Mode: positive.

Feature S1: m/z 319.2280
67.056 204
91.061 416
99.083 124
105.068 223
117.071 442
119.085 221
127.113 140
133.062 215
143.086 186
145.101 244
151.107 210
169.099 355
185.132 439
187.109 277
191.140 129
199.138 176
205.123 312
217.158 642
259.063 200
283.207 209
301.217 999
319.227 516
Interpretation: Tentative composition C20H31O3+. Retention 9.4 min.

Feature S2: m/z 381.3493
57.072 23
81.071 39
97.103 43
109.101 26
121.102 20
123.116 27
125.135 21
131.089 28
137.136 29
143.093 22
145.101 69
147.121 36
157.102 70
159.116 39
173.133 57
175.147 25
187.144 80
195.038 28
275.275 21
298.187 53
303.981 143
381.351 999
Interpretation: Low-mass fragments fit 173.133 C13H17+, 159.116 C12H15+, 157.102 C12H13+, 145.101 C11H13+, 121.102 C9H13+, 109.101 C8H13+. No formula scored well. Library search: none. Retention 9.3 min.

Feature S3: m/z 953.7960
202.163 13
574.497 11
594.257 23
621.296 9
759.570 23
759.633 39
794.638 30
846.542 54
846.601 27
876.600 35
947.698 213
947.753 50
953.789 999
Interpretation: Tentative composition C59H105N2O7+. Another ion of the same compound would help confirm this. Retention 9.8 min.

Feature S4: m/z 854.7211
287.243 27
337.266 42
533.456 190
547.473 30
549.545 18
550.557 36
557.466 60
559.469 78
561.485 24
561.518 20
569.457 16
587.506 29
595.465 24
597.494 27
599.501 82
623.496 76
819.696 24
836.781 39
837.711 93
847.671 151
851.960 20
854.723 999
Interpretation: Tentative composition C54H96NO6+. Retention 9.8 min.

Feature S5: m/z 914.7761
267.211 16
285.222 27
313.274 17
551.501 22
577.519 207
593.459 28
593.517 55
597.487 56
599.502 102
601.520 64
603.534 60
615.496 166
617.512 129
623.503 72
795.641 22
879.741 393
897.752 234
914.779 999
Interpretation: Tentative composition C57H104NO7+. Retention 9.5 min.
Assigned peaks: 914.779 = C57H104NO7+ (precursor) | 897.752 = C57H101O7+ loss of NH3 | 879.741 = C57H99O6+ loss of H2O + NH3 | 617.512 = C39H69O5+ | 615.496 = C39H67O5+ | 603.534 = C39H71O4+ | 601.520 = C39H69O4+ | 599.502 = C39H67O4+ | 597.487 = C39H65O4+ | 593.517 = C37H69O5+ | 577.519 = C37H69O4+ | 313.274 = C19H37O3+ | 285.222 = C20H29O+ | 267.211 = C20H27+

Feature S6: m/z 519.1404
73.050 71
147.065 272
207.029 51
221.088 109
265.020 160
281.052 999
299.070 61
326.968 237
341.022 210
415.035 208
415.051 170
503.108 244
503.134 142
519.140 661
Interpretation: Likely siloxane background ion. (p = 0.95). Retention 9.2 min.

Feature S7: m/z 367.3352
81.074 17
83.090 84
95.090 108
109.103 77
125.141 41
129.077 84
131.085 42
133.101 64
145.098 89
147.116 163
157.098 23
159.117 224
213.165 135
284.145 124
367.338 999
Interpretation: Tentative composition C27H43+. Retention 9.5 min.

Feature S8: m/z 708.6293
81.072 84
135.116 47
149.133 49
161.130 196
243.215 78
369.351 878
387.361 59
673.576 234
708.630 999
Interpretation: Tentatively CCCc1oc(CCCCCCCCCCC(=O)OC2CCC3(C)C(=CCC4C3CCC3(C)C(C(C)CCCC(C)C)CCC43)C2)c(C)c1C or a related isomer (C47H78O3, [M+NH4]+). Class: Steroids and steroid derivatives. A better scan would help confirm this. (p = 0.52). Retention 9.8 min.
Assigned peaks: 708.630 = C47H82NO3+ (precursor) | 369.351 = C27H45+ | 149.133 = C11H17+

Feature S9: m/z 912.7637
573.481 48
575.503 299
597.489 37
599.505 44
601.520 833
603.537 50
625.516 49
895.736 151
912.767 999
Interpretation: Tentative composition C57H102NO7+. Retention 9.8 min.
Assigned peaks: 912.767 = C57H102NO7+ (precursor) | 895.736 = C57H99O7+ loss of NH3 | 603.537 = C39H71O4+ | 601.520 = C39H69O4+ | 599.505 = C39H67O4+ | 597.489 = C39H65O4+ | 575.503 = C37H67O4+

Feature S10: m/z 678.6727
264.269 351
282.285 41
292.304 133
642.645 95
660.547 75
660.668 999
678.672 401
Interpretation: A weak lead: Cer 44:1;O2, C44H87NO3, [M+H]+. (p = 0.66). Retention 9.3 min.
Assigned peaks: 678.672 = C44H88NO3+ (precursor) | 660.668 = C44H86NO2+ loss of H2O | 264.269 = C18H34N+

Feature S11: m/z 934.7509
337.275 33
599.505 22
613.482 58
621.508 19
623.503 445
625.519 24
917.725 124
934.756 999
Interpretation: C59H100NO7+; most likely C59H96O7 as [M+NH4]+. No structure assigned. Class: Glycerolipids. (p = 0.86). Retention 9.6 min.
Assigned peaks: 934.756 = C59H100NO7+ (precursor) | 917.725 = C59H97O7+ loss of NH3 | 625.519 = C41H69O4+ | 623.503 = C41H67O4+ | 621.508 = C38H69O6+ | 613.482 = C39H65O5+ | 599.505 = C39H67O4+ | 337.275 = C21H37O3+

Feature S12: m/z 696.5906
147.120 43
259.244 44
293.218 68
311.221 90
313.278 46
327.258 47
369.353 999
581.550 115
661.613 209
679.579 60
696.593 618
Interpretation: C45H78NO4+; most likely C45H74O4 as [M+NH4]+. No structure assigned. Class: Steroids and steroid derivatives. A better scan would help confirm this. (p = 0.89). Retention 9.3 min.
Assigned peaks: 696.593 = C45H78NO4+ (precursor) | 581.550 = C37H73O4+ loss of C8H5N | 369.353 = C27H45+ | 311.221 = C18H31O4+

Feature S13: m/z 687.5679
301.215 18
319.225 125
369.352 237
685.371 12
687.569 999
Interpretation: Probably CE 18:2;O, C45H76O3, as [M+Na]+. Another ion of the same compound would help confirm this. (p = 0.77). Retention 9.3 min.
Assigned peaks: 687.569 = C45H76NaO3+ (precursor) | 369.352 = C27H45+ | 319.225 = C18H32NaO3+

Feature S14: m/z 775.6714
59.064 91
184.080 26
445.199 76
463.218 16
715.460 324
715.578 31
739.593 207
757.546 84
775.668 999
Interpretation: Tentative composition C44H92N2O6P+. A better scan would help confirm this. Retention 9.5 min.

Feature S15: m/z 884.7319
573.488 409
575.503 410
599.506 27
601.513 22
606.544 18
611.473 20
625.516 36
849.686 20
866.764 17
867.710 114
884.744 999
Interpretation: Tentative composition C55H98NO7+. Retention 9.5 min.
Assigned peaks: 884.744 = C55H98NO7+ (precursor) | 867.710 = C55H95O7+ loss of NH3 | 606.544 = C38H72NO4+ | 599.506 = C39H67O4+ | 575.503 = C37H67O4+ | 573.488 = C37H65O4+

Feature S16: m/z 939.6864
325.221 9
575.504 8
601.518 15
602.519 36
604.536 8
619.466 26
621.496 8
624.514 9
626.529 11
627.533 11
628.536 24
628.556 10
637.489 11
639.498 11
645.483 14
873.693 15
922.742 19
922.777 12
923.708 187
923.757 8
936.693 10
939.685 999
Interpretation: Composition C59H96KO6+; not identified further. Another ion of the same compound would help confirm this. Retention 9.9 min.

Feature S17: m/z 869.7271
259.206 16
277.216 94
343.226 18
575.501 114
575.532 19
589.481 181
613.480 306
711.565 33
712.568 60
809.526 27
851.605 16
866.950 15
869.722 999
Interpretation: Tentative composition C55H97O7+. Retention 9.2 min.
Assigned peaks: 869.722 = C55H97O7+ (precursor) | 712.568 = C45H76O6+• | 613.480 = C39H65O5+ | 589.481 = C37H65O5+ | 575.501 = C37H67O4+ | 343.226 = C22H31O3+ | 277.216 = C18H29O2+ | 259.206 = C18H27O+

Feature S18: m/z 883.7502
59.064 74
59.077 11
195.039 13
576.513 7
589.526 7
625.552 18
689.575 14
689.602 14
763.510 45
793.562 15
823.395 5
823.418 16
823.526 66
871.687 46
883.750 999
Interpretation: Tentative composition C58H100NaO4+. Another ion of the same compound would help confirm this. Retention 9.8 min.

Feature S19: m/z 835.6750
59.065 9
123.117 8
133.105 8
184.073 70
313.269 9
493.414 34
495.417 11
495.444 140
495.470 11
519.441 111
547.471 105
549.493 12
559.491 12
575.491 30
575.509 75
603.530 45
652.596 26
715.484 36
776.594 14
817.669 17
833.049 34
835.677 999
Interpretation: Losses from the precursor: H2O to 817.669. Low-mass fragments fit 123.117 C9H15+. No formula scored well. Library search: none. Retention 9.8 min.

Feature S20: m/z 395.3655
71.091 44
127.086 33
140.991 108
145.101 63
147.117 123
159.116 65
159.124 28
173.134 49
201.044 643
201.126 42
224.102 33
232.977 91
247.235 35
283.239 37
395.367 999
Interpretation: Low-mass fragments fit 147.117 C11H15+, 145.101 C11H13+. No formula scored well. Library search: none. Retention 9.5 min.

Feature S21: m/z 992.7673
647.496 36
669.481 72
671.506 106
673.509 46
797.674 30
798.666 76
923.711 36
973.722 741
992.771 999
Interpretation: Tentative composition C65H102NO6+. A better scan would help confirm this. Retention 9.9 min.

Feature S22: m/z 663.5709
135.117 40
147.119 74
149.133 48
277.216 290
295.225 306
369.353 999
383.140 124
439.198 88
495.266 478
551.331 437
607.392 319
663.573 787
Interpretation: C45H75O3+; most likely C45H74O3 as [M+H]+. No structure assigned. Retention 9.4 min.

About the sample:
Organism or sample type: Rattus norvegicus
Run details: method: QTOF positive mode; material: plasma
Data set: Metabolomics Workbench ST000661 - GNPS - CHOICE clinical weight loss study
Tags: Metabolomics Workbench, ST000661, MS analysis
